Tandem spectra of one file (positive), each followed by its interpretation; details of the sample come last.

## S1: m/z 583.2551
583.2534 165 C33H35N4O6+ (precursor)
355.2635 148
340.2076 72 C25H26N+
297.1224 999 C17H17N2O3+
238.1114 71
224.1930 77
162.2044 61
84.0251 61
-> Ion C33H35N4O6+, likely [M+H]+ of C33H34N4O6; structure open. Eluted at 299 s.

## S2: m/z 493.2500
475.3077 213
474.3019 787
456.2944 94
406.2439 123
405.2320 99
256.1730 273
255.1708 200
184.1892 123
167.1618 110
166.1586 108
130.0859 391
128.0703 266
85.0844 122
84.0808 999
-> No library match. No confident formula. Small ions: 166.1586 C11H20N+, 84.0808 C5H10N+. Commonly read as 84.0808 (lysine or pipecolate immonium), though other structures fit. Eluted at 277 s.

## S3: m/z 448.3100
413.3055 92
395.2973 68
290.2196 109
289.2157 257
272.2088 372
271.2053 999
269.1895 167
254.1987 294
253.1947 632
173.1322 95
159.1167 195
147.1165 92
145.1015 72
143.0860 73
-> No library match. No confident formula. Small ions: 173.1322 C13H17+, 159.1167 C12H15+, 147.1165 C11H15+, 145.1015 C11H13+, 143.0860 C11H11+. Eluted at 293 s.

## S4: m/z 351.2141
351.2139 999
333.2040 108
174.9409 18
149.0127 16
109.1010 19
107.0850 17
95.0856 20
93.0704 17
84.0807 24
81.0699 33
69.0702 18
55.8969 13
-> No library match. No confident formula. Losses from the precursor: H2O to 333.2040. Small ions: 109.1010 C8H13+, 107.0850 C8H11+, 95.0856 C7H11+, 93.0704 C7H9+, 84.0807 C5H10N+, 81.0699 C6H9+, 69.0702 C5H9+. Commonly read as 84.0807 (lysine or pipecolate immonium), though other structures fit. Eluted at 269 s.

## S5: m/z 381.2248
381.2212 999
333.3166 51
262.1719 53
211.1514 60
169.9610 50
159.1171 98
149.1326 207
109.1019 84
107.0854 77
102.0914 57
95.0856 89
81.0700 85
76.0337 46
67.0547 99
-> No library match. No confident formula. Small ions: 159.1171 C12H15+, 149.1326 C11H17+, 109.1019 C8H13+, 107.0854 C8H11+, 102.0914 C5H12NO+, 95.0856 C7H11+, 81.0700 C6H9+, 67.0547 C5H7+. Eluted at 315 s.

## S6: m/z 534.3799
534.3838 169 C31H52NO6+ (precursor)
391.1070 42
144.1019 999 C7H14NO2+
84.0809 187 C5H10N+
-> Tentative composition C31H52NO6+. A better scan would help confirm this. Eluted at 287 s.

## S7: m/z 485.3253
187.1484 546 C14H19+
185.1324 479 C14H17+
175.1483 668 C13H19+
173.1326 999 C13H17+
171.1174 528 C13H15+
159.1169 709 C12H15+
157.1013 456 C12H13+
147.1169 498 C11H15+
145.1012 754 C11H13+
133.1013 471 C10H13+
119.0856 739 C9H11+
109.1012 525 C8H13+
107.0854 530 C8H11+
95.0856 666 C7H11+
-> Ion C30H45O5+, likely [M+H]+ of C30H44O5; structure open. Eluted at 277 s.

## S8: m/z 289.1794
289.1797 459 C18H25O3+ (precursor)
271.2044 323
271.1725 229
253.1948 168
191.1064 999 C12H15O2+ loss of C6H10O
189.0910 195 C12H13O2+
177.0907 316 C11H13O2+
175.1119 142 C12H15O+
151.0754 914 C9H11O2+
147.1167 140 C11H15+
109.1012 167 C8H13+
106.0863 153
95.0854 192 C7H11+
81.0701 150 C6H9+
-> Ion C18H25O3+, likely [M+H]+ of C18H24O3; structure open. Eluted at 314 s.

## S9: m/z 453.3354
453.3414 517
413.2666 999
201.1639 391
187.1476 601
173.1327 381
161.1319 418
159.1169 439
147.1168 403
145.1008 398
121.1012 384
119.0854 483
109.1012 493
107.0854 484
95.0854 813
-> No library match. No confident formula. Small ions: 173.1327 C13H17+, 161.1319 C12H17+, 159.1169 C12H15+, 147.1168 C11H15+, 145.1008 C11H13+, 121.1012 C9H13+, 119.0854 C9H11+, 109.1012 C8H13+, 107.0854 C8H11+, 95.0854 C7H11+. Eluted at 313 s.

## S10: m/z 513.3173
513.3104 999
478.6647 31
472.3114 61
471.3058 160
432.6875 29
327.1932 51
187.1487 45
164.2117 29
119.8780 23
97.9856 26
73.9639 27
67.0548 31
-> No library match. No confident formula. Losses from the precursor: C2H2O to 471.3058. Small ions: 67.0548 C5H7+. Eluted at 316 s.

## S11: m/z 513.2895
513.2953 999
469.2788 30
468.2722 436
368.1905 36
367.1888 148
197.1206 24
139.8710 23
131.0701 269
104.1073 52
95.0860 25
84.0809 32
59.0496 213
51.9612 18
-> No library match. No confident formula. Small ions: 104.1073 C5H14NO+, 95.0860 C7H11+, 84.0809 C5H10N+, 59.0496 C3H7O+. Eluted at 278 s.

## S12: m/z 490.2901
262.1436 133 C15H20NO3+
234.1487 351 C14H20NO2+
229.1559 58
116.0706 277 C5H10NO2+
86.0965 999 C5H12N+
81.0704 37
70.0654 42 C4H8N+
69.0703 41 C5H9+
-> Tentative composition C26H40N3O6+. Eluted at 271 s.

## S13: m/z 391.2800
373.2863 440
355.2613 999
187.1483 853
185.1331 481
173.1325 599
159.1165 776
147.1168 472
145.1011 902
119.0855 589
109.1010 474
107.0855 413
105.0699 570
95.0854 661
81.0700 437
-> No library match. No confident formula. Small ions: 173.1325 C13H17+, 159.1165 C12H15+, 147.1168 C11H15+, 145.1011 C11H13+, 119.0855 C9H11+, 109.1010 C8H13+, 107.0855 C8H11+, 105.0699 C8H9+, 95.0854 C7H11+, 81.0700 C6H9+. Eluted at 298 s.

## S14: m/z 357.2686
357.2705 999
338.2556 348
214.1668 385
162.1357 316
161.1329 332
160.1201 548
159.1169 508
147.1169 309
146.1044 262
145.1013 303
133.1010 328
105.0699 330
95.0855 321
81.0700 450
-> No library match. No confident formula. Small ions: 147.1169 C11H15+, 145.1013 C11H13+, 133.1010 C10H13+, 105.0699 C8H9+, 95.0855 C7H11+, 81.0700 C6H9+. Eluted at 270 s.

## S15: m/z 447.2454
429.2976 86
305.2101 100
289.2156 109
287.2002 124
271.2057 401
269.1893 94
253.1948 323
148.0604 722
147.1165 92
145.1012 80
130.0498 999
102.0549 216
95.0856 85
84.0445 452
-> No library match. No confident formula. Small ions: 147.1165 C11H15+, 145.1012 C11H13+, 130.0498 C5H8NO3+, 102.0549 C4H8NO2+, 95.0856 C7H11+, 84.0445 C4H6NO+. Commonly read as 84.0445 (glutamate or glutamine fragment), though other structures fit. Eluted at 298 s.

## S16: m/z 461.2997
461.2978 130 C26H41N2O5+ (precursor)
433.3060 79 C25H41N2O4+ loss of CO
405.2357 190
393.2373 490 C21H33N2O5+ loss of C5H8
375.2267 203 C21H31N2O4+ loss of C5H10O
337.1750 854 C17H25N2O5+
274.1434 846 C16H20NO3+
255.1707 83 C13H23N2O3+
208.0968 150 C11H14NO3+
133.0647 133 C9H9O+
130.0861 378 C6H12NO2+
128.0706 115 C6H10NO2+
84.0808 999 C5H10N+
69.0702 209 C5H9+
-> Ion C26H41N2O5+, likely [M+H]+ of C26H40N2O5; structure open. Eluted at 282 s.

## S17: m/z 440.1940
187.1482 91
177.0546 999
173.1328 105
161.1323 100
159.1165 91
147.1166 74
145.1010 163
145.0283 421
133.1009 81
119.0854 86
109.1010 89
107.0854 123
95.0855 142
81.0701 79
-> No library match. Tentative formulas, best first: C20H31N3O6P+ 0.16; C25H27N3NaO3+ 0.10. Small ions: 173.1328 C13H17+, 161.1323 C12H17+, 159.1165 C12H15+, 147.1166 C11H15+, 145.1010 C11H13+, 133.1009 C10H13+, 119.0854 C9H11+, 109.1010 C8H13+, 107.0854 C8H11+, 95.0855 C7H11+, 81.0701 C6H9+. Eluted at 269 s.

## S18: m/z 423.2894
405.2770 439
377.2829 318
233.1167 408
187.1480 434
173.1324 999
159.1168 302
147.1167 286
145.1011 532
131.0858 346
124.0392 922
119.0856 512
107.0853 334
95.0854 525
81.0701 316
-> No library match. No confident formula. Losses from the precursor: CH2O2 to 377.2829. Small ions: 173.1324 C13H17+, 159.1168 C12H15+, 147.1167 C11H15+, 145.1011 C11H13+, 131.0858 C10H11+, 124.0392 C6H6NO2+, 119.0856 C9H11+, 107.0853 C8H11+, 95.0854 C7H11+, 81.0701 C6H9+. Eluted at 290 s.

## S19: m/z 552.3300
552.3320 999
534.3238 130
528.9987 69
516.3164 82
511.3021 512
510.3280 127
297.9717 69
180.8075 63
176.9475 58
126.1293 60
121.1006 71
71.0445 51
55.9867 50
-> Tentative composition C26H51NO9P+. A better scan would help confirm this. Eluted at 293 s.

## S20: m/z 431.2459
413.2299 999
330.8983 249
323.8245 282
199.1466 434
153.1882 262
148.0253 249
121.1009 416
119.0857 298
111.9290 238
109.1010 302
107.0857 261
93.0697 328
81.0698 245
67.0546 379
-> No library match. No confident formula. Small ions: 121.1009 C9H13+, 119.0857 C9H11+, 109.1010 C8H13+, 107.0857 C8H11+, 93.0697 C7H9+, 81.0698 C6H9+, 67.0546 C5H7+. Eluted at 309 s.

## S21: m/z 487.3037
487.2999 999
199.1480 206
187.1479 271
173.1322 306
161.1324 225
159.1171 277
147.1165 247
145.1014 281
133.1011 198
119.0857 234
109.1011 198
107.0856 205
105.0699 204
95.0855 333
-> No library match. No confident formula. Small ions: 173.1322 C13H17+, 161.1324 C12H17+, 159.1171 C12H15+, 147.1165 C11H15+, 145.1014 C11H13+, 133.1011 C10H13+, 119.0857 C9H11+, 109.1011 C8H13+, 107.0856 C8H11+, 105.0699 C8H9+, 95.0855 C7H11+. Eluted at 271 s.

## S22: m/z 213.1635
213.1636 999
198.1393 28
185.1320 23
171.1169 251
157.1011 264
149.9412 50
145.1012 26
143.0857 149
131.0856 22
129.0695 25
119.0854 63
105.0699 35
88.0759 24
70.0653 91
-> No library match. No confident formula. Losses from the precursor: C3H6 to 171.1169, C4H8 to 157.1011. Small ions: 171.1169 C13H15+, 157.1011 C12H13+, 145.1012 C11H13+, 143.0857 C11H11+, 131.0856 C10H11+, 129.0695 C10H9+, 119.0854 C9H11+, 105.0699 C8H9+. Eluted at 298 s.

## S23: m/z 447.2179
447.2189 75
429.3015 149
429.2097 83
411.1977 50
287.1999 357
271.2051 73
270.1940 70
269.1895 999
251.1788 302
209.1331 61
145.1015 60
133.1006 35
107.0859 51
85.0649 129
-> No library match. Tentative formulas, best first: C25H35O5S+ 0.37. Small ions: 145.1015 C11H13+, 107.0859 C8H11+, 85.0649 C5H9O+. Eluted at 309 s.

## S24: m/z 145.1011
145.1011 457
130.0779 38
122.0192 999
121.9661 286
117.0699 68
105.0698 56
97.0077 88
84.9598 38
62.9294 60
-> Composition C11H13+; not identified further. A better scan would help confirm this. Some main peaks are unassigned, so the spectrum may be mixed. Eluted at 295 s.

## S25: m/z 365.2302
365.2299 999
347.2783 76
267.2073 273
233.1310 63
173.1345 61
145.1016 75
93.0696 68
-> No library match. No confident formula. Small ions: 145.1016 C11H13+, 93.0696 C7H9+. Eluted at 293 s.

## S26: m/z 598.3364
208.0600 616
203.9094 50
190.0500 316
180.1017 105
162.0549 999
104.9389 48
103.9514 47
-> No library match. Tentative formulas, best first: C34H48NO8+ 0.64. If C34H48NO8+: fragments: 208.0600 C10H10NO4+, 190.0500 C10H8NO3+, 180.1017 C10H14NO2+, 162.0549 C9H8NO2+. Eluted at 315 s.

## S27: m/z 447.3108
447.3148 204 C27H43O5+ (precursor)
411.2204 92
289.2150 352 C19H29O2+
271.2051 999 C19H27O+
253.1948 701 C19H25+
171.1169 77 C13H15+
159.1172 98 C12H15+
148.0607 414
146.0271 248
130.0498 535
95.0856 90 C7H11+
84.0445 157
81.0700 154 C6H9+
74.0603 93
-> Ion C27H43O5+, likely [M+H]+ of C27H42O5; structure open. Eluted at 296 s.

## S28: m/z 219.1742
219.1733 999 C15H23O+ (precursor)
201.1273 400
191.1430 438 C13H19O+ loss of C2H4
190.9528 405
173.1322 872 C13H17+ loss of C2H6O
172.9419 342
163.0751 421
159.1171 860 C12H15+ loss of C3H8O
154.9321 237
131.0858 218 C10H11+ loss of C5H12O
119.0857 237 C9H11+
109.0650 704 C7H9O+
107.0853 235 C8H11+
95.0855 418 C7H11+
-> Ion C15H23O+, likely [M+H]+ of C15H22O; structure open. Eluted at 291 s.

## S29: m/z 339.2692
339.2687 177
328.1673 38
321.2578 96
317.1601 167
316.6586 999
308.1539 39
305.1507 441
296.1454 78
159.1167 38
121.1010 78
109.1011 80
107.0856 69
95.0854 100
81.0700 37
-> Tentative composition C24H35O+. A better scan would help confirm this. Some main peaks are unassigned, so the spectrum may be mixed. Eluted at 300 s.

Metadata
Source: Mus musculus
Instrument: Q Exactive
Run details: latitude and longitude as deposited: 42.06 N, 87.67 W; time: pre sleep deprivation; method: C18 reverse phase, positive mode, Q Exactive; material: stool; extract: methanol-water (1:1); treatment: BBS (control); sleep: ad libitum; strain: C57BL/6N
Study: ONR Primary - Stool
